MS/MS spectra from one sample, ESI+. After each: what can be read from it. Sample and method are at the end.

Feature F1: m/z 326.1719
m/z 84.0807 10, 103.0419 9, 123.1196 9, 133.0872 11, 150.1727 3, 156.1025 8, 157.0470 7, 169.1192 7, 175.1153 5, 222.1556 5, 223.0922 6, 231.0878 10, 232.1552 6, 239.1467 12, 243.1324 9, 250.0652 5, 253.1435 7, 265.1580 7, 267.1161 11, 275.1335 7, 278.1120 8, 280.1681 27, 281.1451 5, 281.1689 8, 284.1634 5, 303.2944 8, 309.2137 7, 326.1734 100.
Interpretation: Ion formula probably C20H24NO3+. A better scan would help confirm this. It comes off at 120 s.

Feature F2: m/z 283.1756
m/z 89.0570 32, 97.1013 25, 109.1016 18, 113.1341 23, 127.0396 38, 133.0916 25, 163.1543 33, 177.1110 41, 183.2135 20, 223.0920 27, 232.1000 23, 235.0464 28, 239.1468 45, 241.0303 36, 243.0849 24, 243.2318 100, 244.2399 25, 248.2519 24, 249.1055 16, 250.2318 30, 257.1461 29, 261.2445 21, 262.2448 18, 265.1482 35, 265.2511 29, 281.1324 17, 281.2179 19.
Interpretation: Composition C12H27O7+; not identified further. A better scan would help confirm this. It comes off at 123 s.

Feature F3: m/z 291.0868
m/z 95.0907 11, 123.0432 40 [C7H7O2+], 130.0441 4, 139.0396 91 [C7H7O3+], 140.0428 22, 141.0449 10, 151.0399 8 [C8H7O3+], 151.0764 5 [C9H11O2+], 161.0506 5, 163.0780 11, 165.0534 59 [C9H9O3+], 179.0714 7 [C10H11O3+], 180.0644 9, 181.0481 7 [C9H9O4+], 199.0925 11, 209.0114 10, 222.1160 7, 224.9863 4, 228.1412 11, 231.1164 7, 233.0803 7 [C13H13O4+ (C2H2O2 lost)], 249.0763 7 [C13H13O5+ (C2H2O lost)], 266.9075 6, 273.0094 7, 273.0769 5 [C15H13O5+ (H2O lost)], 273.2365 10, 284.1326 7, 291.0876 100 [precursor].
Interpretation: C15H15O6+; most likely C15H14O6 as [M+H]+. No structure assigned. Likely class: Flavonoids. It comes off at 121 s.
Structure candidates for C15H14O6 [M+H]+, most likely first: epicatechin, Oc1cc(O)c2c(c1)OC(c1ccc(O)c(O)c1)C(O)C2 0.25 | O=C1C=CC(C2Oc3cc(O)cc(O)c3CC2O)CC1=O 0.07 | 3`,4,4`,5,7-Pentahydroxyflavan, Oc1cc(O)c2c(c1)OC(c1ccc(O)c(O)c1)CC2O 0.05 | other 0.63

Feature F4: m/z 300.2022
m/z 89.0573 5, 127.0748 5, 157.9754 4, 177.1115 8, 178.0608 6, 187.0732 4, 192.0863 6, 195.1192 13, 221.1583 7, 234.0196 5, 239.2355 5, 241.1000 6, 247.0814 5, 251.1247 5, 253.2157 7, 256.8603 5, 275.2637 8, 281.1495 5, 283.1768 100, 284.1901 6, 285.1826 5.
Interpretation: Precursor loses NH3 to 283.1768. It comes off at 126 s.

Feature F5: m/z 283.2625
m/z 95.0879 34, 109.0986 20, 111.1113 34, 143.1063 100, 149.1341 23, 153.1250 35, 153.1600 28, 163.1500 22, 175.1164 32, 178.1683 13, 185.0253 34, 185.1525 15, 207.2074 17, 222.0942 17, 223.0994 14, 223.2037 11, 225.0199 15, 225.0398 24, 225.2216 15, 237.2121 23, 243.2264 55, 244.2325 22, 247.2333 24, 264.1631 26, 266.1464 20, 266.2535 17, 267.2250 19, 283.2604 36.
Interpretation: C18H35O2+; most likely C18H34O2 as [M+H]+. No structure assigned. Some main peaks are unassigned, so the spectrum may be mixed. It comes off at 102 s.

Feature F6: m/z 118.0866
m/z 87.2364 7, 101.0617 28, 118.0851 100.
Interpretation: Ion formula probably C5H12NO2+. May be an in-source fragment. It comes off at 110 s.

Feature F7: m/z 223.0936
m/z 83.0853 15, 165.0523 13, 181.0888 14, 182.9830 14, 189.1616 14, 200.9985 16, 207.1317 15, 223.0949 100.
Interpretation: Ion formula probably C10H16NaO4+. A better scan would help confirm this. It comes off at 116 s.

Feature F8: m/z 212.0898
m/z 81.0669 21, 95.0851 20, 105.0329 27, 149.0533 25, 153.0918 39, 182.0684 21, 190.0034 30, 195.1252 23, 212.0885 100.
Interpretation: Ion formula probably C8H15NNaO4+. A better scan would help confirm this. It comes off at 122 s.

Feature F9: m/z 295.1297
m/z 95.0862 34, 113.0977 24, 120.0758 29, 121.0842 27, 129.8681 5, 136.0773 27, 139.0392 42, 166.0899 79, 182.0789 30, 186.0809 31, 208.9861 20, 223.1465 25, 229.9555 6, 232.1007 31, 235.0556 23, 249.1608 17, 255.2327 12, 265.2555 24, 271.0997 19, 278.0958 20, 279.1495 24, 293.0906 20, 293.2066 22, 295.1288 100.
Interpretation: Composition C14H19N2O5+; not identified further. A better scan would help confirm this. Some main peaks are unassigned, so the spectrum may be mixed. It comes off at 110 s.

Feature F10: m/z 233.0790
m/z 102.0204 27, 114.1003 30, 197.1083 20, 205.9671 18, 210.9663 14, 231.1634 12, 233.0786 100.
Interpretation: Ion formula probably C11H14NaO4+. A better scan would help confirm this. It comes off at 96 s.

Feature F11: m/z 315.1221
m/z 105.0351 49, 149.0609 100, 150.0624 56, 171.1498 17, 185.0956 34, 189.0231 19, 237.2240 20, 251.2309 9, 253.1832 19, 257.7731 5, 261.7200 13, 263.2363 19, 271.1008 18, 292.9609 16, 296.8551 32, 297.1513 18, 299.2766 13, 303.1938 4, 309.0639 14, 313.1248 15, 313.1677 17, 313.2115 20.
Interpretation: Ion formula probably C18H19O5+. Some main peaks are unassigned, so the spectrum may be mixed. It comes off at 96 s.

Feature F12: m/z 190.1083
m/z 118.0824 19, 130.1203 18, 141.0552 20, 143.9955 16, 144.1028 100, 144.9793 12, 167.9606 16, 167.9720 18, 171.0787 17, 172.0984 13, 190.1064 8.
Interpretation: Composition C8H16NO4+; not identified further. A better scan would help confirm this. It comes off at 112 s.

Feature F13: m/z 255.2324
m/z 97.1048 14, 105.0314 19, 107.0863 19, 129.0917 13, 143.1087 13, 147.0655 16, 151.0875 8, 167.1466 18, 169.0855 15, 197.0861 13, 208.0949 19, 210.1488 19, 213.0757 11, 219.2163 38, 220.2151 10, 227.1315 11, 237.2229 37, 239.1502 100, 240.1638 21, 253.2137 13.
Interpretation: Ion formula probably C16H31O2+. Some main peaks are unassigned, so the spectrum may be mixed. It comes off at 110 s.

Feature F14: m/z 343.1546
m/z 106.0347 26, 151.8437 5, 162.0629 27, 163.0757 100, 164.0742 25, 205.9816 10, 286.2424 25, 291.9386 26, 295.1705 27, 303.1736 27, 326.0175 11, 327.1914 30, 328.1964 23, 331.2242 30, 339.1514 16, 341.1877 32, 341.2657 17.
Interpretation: Ion formula probably C20H23O5+. A better scan would help confirm this. Some main peaks are unassigned, so the spectrum may be mixed. It comes off at 108 s.

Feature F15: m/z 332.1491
m/z 107.0752 8, 133.0652 15 [C9H9O+], 149.0597 100 [C9H9O2+], 150.0639 24, 151.0605 12 [C5H11O5+], 159.0750 10, 194.1636 17, 194.9579 10, 289.2184 11, 296.1560 7, 303.1702 13, 313.2278 7, 315.1243 13 [C18H19O5+ (NH3 lost)], 317.1938 13.
Interpretation: Ion formula probably C18H22NO5+. It comes off at 99 s.
Structure candidates for C18H18O5 [M+NH4]+, most likely first: Diethylene glycol dibenzoate, O=C(OCCOCCOC(=O)c1ccccc1)c1ccccc1 0.25 | other 0.75

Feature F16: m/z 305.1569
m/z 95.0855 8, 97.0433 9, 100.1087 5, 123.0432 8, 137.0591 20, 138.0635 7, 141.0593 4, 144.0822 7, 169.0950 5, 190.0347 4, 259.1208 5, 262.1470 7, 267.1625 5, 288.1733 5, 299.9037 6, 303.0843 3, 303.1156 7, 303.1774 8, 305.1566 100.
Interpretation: Composition C12H26NaO7+; not identified further. This ion alone may not settle the call. It comes off at 117 s.

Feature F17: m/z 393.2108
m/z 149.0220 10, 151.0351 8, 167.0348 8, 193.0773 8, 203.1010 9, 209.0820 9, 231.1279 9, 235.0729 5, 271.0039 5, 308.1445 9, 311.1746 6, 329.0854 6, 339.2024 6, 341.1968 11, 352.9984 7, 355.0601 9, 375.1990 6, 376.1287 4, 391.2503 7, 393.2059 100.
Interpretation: Ion formula probably C16H34NaO9+. This ion alone may not settle the call. It comes off at 122 s.

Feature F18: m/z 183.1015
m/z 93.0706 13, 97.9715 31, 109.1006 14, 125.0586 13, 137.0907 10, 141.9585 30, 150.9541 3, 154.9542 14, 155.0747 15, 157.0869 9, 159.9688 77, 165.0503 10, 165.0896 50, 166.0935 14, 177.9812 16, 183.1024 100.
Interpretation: Ion formula probably C10H15O3+. It comes off at 120 s.

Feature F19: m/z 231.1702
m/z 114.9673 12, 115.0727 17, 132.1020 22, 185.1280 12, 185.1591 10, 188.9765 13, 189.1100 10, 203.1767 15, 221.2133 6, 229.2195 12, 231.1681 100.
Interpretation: Ion formula probably C11H23N2O3+. It comes off at 107 s.

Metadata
Species: Homo sapiens
Instrument: maXis
Preparation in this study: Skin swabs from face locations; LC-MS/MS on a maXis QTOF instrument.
Material: facial skin swab
Time: day 1, 4 hours after first use
Treatment: Colgate facial cleanser
Dataset: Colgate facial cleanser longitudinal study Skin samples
